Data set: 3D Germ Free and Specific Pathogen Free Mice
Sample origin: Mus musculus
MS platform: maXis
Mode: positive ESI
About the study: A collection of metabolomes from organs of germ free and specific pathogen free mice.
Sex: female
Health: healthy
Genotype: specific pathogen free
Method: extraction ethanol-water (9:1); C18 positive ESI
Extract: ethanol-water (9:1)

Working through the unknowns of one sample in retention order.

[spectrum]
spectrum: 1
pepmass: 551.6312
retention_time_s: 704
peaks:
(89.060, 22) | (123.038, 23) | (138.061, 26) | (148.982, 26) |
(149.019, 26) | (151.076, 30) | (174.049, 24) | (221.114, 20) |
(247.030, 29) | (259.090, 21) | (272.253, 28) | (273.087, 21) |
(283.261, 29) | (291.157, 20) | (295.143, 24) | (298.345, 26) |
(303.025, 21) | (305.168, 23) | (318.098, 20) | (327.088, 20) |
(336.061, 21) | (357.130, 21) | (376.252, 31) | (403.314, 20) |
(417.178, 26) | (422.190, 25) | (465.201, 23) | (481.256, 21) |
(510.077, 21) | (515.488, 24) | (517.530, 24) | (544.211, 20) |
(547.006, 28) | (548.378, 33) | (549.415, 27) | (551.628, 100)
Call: Best ion formula, uncertain: C38H80N+. The selected precursor is its M+1 isotope peak.

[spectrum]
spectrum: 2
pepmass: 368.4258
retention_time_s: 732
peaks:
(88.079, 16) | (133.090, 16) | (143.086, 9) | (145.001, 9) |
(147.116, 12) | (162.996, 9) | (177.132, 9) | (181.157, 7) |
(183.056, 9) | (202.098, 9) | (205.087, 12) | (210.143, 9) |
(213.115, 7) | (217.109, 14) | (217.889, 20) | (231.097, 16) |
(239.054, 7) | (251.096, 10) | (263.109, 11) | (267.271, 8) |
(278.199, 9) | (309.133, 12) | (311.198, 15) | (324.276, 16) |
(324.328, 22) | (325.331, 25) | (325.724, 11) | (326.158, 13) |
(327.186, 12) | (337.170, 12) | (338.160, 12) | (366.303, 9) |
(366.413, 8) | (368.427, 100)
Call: Best ion formula, uncertain: C25H54N+. A better scan would help confirm this. Some main peaks are unassigned, so the spectrum may be mixed.

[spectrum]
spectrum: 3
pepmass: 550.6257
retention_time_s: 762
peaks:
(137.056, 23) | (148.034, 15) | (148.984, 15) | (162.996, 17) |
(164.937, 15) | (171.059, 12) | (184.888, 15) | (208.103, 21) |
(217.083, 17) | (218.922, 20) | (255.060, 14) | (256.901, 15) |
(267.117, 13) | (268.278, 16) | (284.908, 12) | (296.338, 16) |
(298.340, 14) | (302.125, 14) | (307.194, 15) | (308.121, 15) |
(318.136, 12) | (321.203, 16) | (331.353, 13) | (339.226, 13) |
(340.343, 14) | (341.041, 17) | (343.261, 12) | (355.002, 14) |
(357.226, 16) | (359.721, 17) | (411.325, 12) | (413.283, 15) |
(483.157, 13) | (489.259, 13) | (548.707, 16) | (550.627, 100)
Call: Best ion formula, uncertain: C38H80N+. A better scan would help confirm this. Some main peaks are unassigned, so the spectrum may be mixed.

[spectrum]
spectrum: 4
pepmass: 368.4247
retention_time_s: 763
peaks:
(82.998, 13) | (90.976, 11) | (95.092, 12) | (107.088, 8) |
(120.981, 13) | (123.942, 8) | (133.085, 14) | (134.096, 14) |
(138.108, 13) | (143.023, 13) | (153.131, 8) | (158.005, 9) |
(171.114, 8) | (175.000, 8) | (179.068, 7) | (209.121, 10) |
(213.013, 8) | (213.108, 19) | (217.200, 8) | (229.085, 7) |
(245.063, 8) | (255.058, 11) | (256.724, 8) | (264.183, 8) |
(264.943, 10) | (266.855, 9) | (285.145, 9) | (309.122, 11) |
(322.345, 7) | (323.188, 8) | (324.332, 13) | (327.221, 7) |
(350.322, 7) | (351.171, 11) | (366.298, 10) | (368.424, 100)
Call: Best ion formula, uncertain: C25H54N+. Some main peaks are unassigned, so the spectrum may be mixed.

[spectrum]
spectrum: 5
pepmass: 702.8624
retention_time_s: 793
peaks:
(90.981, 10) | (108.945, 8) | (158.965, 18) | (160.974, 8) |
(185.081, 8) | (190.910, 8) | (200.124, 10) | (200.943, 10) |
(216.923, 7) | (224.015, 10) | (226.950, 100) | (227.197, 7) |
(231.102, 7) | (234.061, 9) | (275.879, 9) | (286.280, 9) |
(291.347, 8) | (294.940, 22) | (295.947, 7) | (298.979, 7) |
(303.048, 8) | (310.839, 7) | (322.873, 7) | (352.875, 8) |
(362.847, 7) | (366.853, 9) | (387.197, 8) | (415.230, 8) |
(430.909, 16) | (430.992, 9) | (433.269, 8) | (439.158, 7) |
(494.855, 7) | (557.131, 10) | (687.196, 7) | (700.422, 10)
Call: Probably not a sample metabolite as such: salt cluster ion, C10H6O16F6Na9+. A better scan would help confirm this.

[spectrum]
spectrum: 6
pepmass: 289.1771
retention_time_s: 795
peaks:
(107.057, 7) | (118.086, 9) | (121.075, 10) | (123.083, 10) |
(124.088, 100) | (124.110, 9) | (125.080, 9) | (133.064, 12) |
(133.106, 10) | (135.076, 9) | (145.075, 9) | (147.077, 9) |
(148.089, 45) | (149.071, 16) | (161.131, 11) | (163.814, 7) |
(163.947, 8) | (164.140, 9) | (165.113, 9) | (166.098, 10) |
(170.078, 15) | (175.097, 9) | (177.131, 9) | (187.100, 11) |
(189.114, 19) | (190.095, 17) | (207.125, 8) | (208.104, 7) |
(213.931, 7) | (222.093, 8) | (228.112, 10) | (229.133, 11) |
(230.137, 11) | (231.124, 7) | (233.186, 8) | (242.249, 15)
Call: By mass alone: 118.086 C5H12NO2+.
